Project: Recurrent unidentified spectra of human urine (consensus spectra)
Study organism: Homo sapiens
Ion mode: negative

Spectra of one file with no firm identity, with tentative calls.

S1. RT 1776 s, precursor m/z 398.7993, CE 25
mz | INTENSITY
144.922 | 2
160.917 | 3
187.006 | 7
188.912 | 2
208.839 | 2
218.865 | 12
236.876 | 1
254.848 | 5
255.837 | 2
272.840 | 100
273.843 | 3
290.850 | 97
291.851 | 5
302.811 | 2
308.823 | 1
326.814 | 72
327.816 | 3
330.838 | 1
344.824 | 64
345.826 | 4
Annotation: Reads as inorganic or metal-containing ion.

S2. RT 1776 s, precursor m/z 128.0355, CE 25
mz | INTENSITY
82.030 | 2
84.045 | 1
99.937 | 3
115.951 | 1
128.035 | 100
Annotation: Composition C5H6NO3-; not identified further.

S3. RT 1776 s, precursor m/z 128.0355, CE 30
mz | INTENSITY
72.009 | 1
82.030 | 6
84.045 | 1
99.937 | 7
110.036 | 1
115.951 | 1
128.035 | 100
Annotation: Composition C5H6NO3-; not identified further.

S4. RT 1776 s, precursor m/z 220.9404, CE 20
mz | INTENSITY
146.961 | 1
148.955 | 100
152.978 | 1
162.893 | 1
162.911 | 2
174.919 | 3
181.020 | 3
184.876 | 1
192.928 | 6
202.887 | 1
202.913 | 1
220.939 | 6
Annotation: Reads as inorganic or metal-containing ion.

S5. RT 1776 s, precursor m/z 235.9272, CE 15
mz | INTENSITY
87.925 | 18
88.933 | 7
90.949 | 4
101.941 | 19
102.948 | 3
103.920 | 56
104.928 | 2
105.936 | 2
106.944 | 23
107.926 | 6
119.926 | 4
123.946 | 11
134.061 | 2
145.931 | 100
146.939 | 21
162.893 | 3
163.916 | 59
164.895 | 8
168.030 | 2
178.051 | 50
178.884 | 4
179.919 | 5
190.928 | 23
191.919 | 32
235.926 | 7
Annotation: Reads as inorganic or metal-containing ion. This scan alone may not settle the call.

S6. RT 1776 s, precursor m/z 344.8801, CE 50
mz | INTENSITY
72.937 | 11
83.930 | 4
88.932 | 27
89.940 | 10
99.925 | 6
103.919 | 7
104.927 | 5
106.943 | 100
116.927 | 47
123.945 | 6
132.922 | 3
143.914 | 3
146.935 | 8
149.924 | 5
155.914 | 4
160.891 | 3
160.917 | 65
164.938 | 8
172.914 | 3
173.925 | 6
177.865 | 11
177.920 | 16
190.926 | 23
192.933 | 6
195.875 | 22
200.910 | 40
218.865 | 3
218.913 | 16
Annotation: Reads as inorganic or metal-containing ion.

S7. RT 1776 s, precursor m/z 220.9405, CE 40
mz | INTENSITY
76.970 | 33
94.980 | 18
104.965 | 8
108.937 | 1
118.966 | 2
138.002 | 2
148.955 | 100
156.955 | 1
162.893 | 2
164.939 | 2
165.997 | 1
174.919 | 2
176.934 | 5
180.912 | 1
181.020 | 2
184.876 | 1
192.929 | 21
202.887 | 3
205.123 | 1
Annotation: Reads as inorganic or metal-containing ion.

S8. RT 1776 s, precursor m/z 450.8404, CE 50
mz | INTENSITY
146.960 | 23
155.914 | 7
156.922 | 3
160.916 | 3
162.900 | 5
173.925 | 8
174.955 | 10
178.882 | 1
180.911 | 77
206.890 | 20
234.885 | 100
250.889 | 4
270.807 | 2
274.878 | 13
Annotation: Reads as inorganic or metal-containing ion.

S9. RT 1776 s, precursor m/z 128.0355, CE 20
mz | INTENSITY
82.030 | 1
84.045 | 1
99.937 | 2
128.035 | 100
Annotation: Composition C5H6NO3-; not identified further.
Annotated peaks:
82.030 C4H4NO- loss of CH2O2
84.045 C4H6NO- loss of CO2
128.035 precursor

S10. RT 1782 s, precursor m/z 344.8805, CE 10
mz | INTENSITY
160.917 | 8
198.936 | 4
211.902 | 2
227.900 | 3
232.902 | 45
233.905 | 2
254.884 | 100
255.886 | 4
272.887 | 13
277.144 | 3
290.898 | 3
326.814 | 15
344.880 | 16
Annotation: Reads as inorganic or metal-containing ion.

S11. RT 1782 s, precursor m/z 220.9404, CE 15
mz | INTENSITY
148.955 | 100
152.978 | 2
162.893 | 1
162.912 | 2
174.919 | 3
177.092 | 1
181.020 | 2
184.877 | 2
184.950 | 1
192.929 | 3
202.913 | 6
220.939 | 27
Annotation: Reads as inorganic or metal-containing ion.

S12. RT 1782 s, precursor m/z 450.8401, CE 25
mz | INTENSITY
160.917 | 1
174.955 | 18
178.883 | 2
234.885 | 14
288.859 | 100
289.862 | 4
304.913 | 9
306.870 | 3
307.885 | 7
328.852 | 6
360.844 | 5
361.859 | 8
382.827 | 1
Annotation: Reads as inorganic or metal-containing ion.

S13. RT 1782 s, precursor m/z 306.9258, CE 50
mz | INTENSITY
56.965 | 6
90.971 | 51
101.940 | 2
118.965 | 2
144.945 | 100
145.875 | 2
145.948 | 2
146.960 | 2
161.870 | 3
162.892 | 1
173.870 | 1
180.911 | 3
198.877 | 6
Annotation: Reads as inorganic or metal-containing ion.

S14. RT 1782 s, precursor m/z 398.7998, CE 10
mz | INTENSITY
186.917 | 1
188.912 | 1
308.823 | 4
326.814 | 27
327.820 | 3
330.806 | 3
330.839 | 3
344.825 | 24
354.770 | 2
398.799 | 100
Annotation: Reads as inorganic or metal-containing ion.

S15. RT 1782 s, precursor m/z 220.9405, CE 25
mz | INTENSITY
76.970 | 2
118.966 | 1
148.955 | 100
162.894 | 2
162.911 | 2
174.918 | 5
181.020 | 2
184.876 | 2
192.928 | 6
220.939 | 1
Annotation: Reads as inorganic or metal-containing ion.
